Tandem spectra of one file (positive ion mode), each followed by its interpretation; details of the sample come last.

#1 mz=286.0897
286.0891 100 C10H17NNaO7+ precursor
268.0789 64 C10H15NNaO6+ loss of H2O
254.1022 3
226.0683 9 C8H13NNaO5+ loss of C2H4O2
209.0427 2
208.0586 2
197.1283 11
187.1077 93
185.0420 5 C6H10NaO5+
169.1334 9
169.0970 1
166.0474 1
148.0366 1
138.0540 1
126.0549 1
125.0209 1
124.0757 1
124.0377 3
115.0868 2
110.0603 22 C6H8NO+
98.0604 2
97.0288 3
72.0814 18 C4H10N+
70.0658 72 C4H8N+
Ion C10H17NNaO7+, likely [M+Na]+ of C10H17NO7; structure open. Another ion of the same compound would help confirm this. tR 1.9 min.

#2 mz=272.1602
257.1606 5
256.1298 6 C11H18N3O4+ loss of CH4
238.1188 4
232.1286 3
215.1400 3
214.1187 3
199.1441 8 C10H19N2O2+ loss of C2H3NO2
199.0719 3
175.1195 31
175.1074 14 C7H15N2O3+ loss of C5H7NO
173.0921 3
171.1492 20 C9H19N2O+
158.0928 7 C6H12N3O2+
158.0812 49 C7H12NO3+
148.0370 3
146.0811 16 C6H12NO3+
145.0972 21 C6H13N2O2+
142.0974 8 C6H12N3O+
140.0707 6 C7H10NO2+
130.0977 4
130.0499 6 C5H8NO3+
129.0660 4
128.0708 47 C6H10NO2+
126.0665 5 C5H8N3O+
116.0708 22 C5H10NO2+
115.0871 4
112.0875 3
112.0759 3
102.0553 6 C4H8NO2+
100.0397 4 C4H6NO2+
86.0606 100 C4H8NO+
84.0449 3
74.0607 25 C3H8NO+
73.0290 3
72.0815 70 C4H10N+
70.0658 26 C4H8N+
Tentative composition C12H22N3O4+. tR 2.0 min.

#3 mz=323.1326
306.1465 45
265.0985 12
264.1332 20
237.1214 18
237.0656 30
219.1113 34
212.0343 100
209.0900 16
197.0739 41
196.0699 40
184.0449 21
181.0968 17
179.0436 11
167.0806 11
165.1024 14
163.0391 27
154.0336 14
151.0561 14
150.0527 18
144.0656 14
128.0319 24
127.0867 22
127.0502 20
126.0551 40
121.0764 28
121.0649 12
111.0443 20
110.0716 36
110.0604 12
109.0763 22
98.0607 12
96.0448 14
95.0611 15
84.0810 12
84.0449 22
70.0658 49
Fragments with one fitting formula: 165.1024 C9H13N2O+, 144.0656 C6H10NO3+, 127.0867 C6H11N2O+, 127.0502 C5H7N2O2+, 126.0551 C6H8NO2+, 121.0764 C7H9N2+, 121.0649 C8H9O+, 111.0443 C6H7O2+, 110.0716 C5H8N3+, 110.0604 C6H8NO+, 109.0763 C6H9N2+, 98.0607 C5H8NO+, 96.0448 C5H6NO+, 84.0810 C5H10N+, 84.0449 C4H6NO+. tR 1.9 min.

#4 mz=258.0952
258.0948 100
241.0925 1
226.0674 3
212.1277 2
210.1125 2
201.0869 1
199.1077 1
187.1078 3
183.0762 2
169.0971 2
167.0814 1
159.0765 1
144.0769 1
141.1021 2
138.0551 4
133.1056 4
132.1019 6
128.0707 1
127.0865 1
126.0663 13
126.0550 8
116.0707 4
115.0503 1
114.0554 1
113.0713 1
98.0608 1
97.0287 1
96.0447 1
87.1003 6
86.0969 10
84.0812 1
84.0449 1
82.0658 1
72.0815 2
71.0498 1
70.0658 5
Fragments with one fitting formula: 167.0814 C8H11N2O2+, 132.1019 C6H14NO2+, 128.0707 C6H10NO2+, 127.0865 C6H11N2O+, 126.0663 C5H8N3O+, 116.0707 C5H10NO2+, 115.0503 C4H7N2O2+, 114.0554 C5H8NO2+, 113.0713 C5H9N2O+, 96.0447 C5H6NO+, 86.0969 C5H12N+, 84.0812 C5H10N+, 84.0449 C4H6NO+. tR 1.9 min.

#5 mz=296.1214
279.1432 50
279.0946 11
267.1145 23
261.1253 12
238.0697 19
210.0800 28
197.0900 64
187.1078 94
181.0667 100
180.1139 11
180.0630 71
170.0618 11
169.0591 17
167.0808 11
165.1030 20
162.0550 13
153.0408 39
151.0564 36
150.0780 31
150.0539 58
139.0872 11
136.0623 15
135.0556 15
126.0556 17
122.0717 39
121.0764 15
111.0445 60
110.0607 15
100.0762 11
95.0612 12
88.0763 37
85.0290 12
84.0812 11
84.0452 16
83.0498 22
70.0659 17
Losses from the precursor: NH3 to 279.0946. Fragments with one fitting formula: 139.0872 C7H11N2O+, 126.0556 C6H8NO2+, 122.0717 C6H8N3+, 121.0764 C7H9N2+, 111.0445 C6H7O2+, 110.0607 C6H8NO+, 100.0762 C5H10NO+, 85.0290 C4H5O2+, 84.0812 C5H10N+. tR 2.0 min.

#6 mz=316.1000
299.1598 4
299.0927 19
239.1386 7
228.1338 8
227.0721 9
226.0680 4
214.9875 16
210.1108 4
209.0618 9
204.0981 24
202.9872 6
200.1029 4
193.1334 5
188.0230 5
187.0713 11
186.0752 5
185.1289 4
170.0448 13 C7H8NO4+
157.1337 15
147.0765 24
143.1177 4
138.0551 6 C7H8NO2+
133.0609 13
132.1020 54 C6H14NO2+
130.0500 24 C5H8NO3+
129.1024 11
126.0551 100 C6H8NO2+
117.1026 4
113.0211 4
108.0448 4
101.0715 5
86.0970 100 C5H12N+
84.0814 12 C5H10N+
84.0450 70 C4H6NO+
72.0815 48 C4H10N+
70.0658 7 C4H8N+
Tentative composition C11H19NNaO8+. This spectrum alone may not be enough to confirm it. tR 2.0 min.
Possible structures for C11H19NO8 [M+Na]+ (probability): 0.32 N-Acetylmuramic Acid, CC(=O)NC1C(O)OC(CO)C(O)C1OC(C)C(=O)O; 0.68 something else

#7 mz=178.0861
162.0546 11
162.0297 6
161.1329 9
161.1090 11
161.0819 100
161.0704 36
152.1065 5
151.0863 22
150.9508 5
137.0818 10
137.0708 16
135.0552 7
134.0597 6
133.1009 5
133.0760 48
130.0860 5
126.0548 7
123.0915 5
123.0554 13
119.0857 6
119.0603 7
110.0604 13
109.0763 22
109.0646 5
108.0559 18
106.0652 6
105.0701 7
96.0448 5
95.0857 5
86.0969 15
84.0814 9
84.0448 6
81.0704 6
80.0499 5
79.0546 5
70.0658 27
Ion C10H12NO2+, likely [M+H]+ of C10H11NO2; structure open. Much of the strong signal is not assigned to this ion. tR 1.9 min.

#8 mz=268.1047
251.1040 2
250.1192 26
250.0938 7 C10H12N5O3+ loss of H2O
223.1805 3
209.1283 4
209.0926 2
204.1138 3
204.0876 2
197.0895 5
192.0884 2
179.0804 3
169.0583 34
166.0725 5 C6H8N5O+
152.0704 2
152.0566 4
151.0861 3
150.0538 2
140.0689 3
139.1229 6
139.0862 2
137.0458 24 C5H5N4O+
136.0618 100 C5H6N5+
135.0920 2
133.0761 18 C8H9N2+
132.1019 6
130.0866 2
125.0713 3
124.0756 2
122.0601 2
115.0390 2
112.0374 2
86.0969 9
84.0813 5 C5H10N+
71.0494 2
71.0135 6 C3H3O2+
70.0658 3
Ion C10H14N5O4+, likely [M+H]+ of C10H13N5O4; structure open. A better scan would help confirm this. tR 1.9 min.
Possible structures for C10H13N5O4 [M+H]+ (probability): 0.30 Adenosine, Nc1ncnc2c1ncn2C1OC(CO)C(O)C1O; 0.70 something else

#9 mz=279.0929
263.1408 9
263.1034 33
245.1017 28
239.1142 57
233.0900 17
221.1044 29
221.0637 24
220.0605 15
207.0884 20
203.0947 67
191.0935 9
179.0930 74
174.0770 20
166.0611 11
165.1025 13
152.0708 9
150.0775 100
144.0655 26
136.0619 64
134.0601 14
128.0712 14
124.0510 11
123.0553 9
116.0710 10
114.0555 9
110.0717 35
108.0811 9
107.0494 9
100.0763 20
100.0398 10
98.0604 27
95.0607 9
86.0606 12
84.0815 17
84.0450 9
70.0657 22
Fragments with one fitting formula: 165.1025 C9H13N2O+, 152.0708 C8H10NO2+, 150.0775 C6H8N5+, 124.0510 C5H6N3O+, 123.0553 C6H7N2O+, 114.0555 C5H8NO2+, 110.0717 C5H8N3+, 108.0811 C7H10N+, 100.0763 C5H10NO+, 100.0398 C4H6NO2+, 98.0604 C5H8NO+, 95.0607 C5H7N2+, 86.0606 C4H8NO+, 70.0657 C4H8N+. tR 2.0 min.

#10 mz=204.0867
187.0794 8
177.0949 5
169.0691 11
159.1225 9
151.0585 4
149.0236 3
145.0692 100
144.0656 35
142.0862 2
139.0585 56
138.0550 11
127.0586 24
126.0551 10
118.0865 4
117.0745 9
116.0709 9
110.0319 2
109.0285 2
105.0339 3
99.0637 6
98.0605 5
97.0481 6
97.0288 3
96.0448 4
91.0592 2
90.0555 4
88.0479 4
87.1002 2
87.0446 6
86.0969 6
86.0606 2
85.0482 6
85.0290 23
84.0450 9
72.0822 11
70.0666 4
Ion C8H14NO5+, likely [M+H]+ of C8H13NO5; structure open. Much of the strong signal is not assigned to this ion. tR 2.1 min.

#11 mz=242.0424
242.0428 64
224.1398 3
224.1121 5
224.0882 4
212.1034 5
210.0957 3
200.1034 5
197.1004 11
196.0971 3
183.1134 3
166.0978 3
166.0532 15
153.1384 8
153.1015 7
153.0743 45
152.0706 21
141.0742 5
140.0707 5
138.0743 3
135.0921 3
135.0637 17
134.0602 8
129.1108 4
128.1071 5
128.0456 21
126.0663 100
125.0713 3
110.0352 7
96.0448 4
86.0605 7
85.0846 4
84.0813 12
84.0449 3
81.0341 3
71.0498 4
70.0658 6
Fragments with one fitting formula: 126.0663 C5H8N3O+, 110.0352 C4H4N3O+, 86.0605 C4H8NO+, 84.0813 C5H10N+. tR 1.9 min.

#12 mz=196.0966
180.1137 6
180.0999 40
180.0855 9
180.0769 9
180.0630 9
168.0652 14 C8H10NO3+ loss of C2H4
163.0753 5
162.0912 59
156.0654 59 C7H10NO3+ loss of C3H4
154.0496 6 C7H8NO3+ loss of C3H6
152.1070 16 C9H14NO+ loss of CO2
152.0708 20 C8H10NO2+ loss of C2H4O
140.1431 10
139.0864 10
138.0551 32 C7H8NO2+ loss of C3H6O
136.0760 8 C8H10NO+ loss of C2H4O2
134.0963 10 C9H12N+ loss of CH2O3
134.0796 8
134.0602 15 C8H8NO+ loss of C2H6O2
126.0551 17 C6H8NO2+ loss of C4H6O
124.0759 10 C7H10NO+ loss of C3H4O2
121.0648 12 C8H9O+ loss of C2H5NO2
114.0916 58 C6H12NO+ loss of C4H2O2
114.0556 7 C5H8NO2+ loss of C5H6O
110.0603 31 C6H8NO+ loss of C4H6O2
108.0449 6 C6H6NO+ loss of C4H8O2
98.0604 14 C5H8NO+ loss of C5H6O2
96.0447 12 C5H6NO+
86.0604 8 C4H8NO+
85.0765 100
82.0657 10 C5H8N+
81.0342 6 C5H5O+
80.0500 7 C5H6N+
72.0814 25 C4H10N+
72.0449 8 C3H6NO+
70.0657 16 C4H8N+
Composition C10H14NO3+; not identified further. tR 1.9 min.

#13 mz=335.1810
320.1206 12
319.1309 20
293.1321 32
278.1122 12
266.1114 13
236.1044 15 C13H16O4+•
216.1046 40
210.0851 36
206.0903 16
204.0857 17
198.0946 75
196.0764 16
195.0739 15
194.0923 15
193.0576 12
192.1013 30 C11H14NO2+
188.0802 25
186.0760 19 C8H12NO4+
178.0858 15 C10H12NO2+
138.0540 29
136.0618 16
134.1067 13
133.1053 14
132.1020 78 C6H14NO2+
128.0593 13
127.0583 16
126.0552 81 C6H8NO2+
122.0711 31
122.0604 14 C7H8NO+
88.0762 13 C4H10NO+
87.1001 22
86.0970 100 C5H12N+
84.0811 13 C5H10N+
84.0449 38 C4H6NO+
78.9563 15
70.0657 14 C4H8N+
Tentative composition C14H27N2O7+. Another ion of the same compound would help confirm this. tR 1.8 min.

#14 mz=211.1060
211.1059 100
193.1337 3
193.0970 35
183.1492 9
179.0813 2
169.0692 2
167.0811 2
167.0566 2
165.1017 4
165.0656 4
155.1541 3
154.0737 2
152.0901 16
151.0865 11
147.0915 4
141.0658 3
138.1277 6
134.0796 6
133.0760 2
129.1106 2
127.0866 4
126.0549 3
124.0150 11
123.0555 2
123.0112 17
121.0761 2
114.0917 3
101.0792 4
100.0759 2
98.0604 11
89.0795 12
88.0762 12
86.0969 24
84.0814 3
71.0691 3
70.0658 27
Losses from the precursor: H2O to 193.0970, CH2O2 to 165.1017, C2H6O to 165.0656, CH2O2 + H2O to 147.0915. Fragments with one fitting formula: 167.0566 C6H7N4O2+, 165.0656 C8H9N2O2+, 151.0865 C8H11N2O+, 147.0915 C9H11N2+, 141.0658 C6H9N2O2+, 133.0760 C8H9N2+, 127.0866 C6H11N2O+, 126.0549 C6H8NO2+, 123.0555 C6H7N2O+, 121.0761 C7H9N2+, 114.0917 C6H12NO+, 100.0759 C5H10NO+, 98.0604 C5H8NO+, 88.0762 C4H10NO+, 86.0969 C5H12N+, 84.0814 C5H10N+. tR 2.1 min.

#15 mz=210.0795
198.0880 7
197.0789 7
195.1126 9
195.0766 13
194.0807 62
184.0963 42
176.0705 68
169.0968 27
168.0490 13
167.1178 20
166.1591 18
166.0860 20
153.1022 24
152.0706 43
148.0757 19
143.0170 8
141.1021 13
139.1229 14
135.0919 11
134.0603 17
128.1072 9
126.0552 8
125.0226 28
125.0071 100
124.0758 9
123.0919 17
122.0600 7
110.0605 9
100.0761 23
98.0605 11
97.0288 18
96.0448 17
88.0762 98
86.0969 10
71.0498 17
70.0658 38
Tentative composition C7H16NO4S+. This spectrum alone may not be enough to confirm it. Much of the strong signal is not assigned to this ion. tR 1.9 min.

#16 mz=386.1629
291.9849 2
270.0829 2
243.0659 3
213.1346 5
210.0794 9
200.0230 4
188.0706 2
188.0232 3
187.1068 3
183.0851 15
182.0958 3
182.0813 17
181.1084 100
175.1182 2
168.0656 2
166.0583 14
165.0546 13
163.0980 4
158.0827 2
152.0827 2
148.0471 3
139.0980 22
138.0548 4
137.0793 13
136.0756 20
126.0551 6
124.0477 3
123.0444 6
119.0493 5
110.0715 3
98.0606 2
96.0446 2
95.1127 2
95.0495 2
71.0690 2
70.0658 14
Losses from the precursor: C8H13NO5 to 183.0851. Fragments with one fitting formula: 139.0980 C6H11N4+, 136.0756 C8H10NO+, 126.0551 C6H8NO2+, 123.0444 C7H7O2+. tR 2.1 min.

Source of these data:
MS platform: Q Exactive
Run type: medium control
Medium: modified maltose-yeast extract-malt extract agar
Title: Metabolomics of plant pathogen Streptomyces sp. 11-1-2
Keywords: Streptomyces, Phytotoxin, Plant pathogen, metabolomics
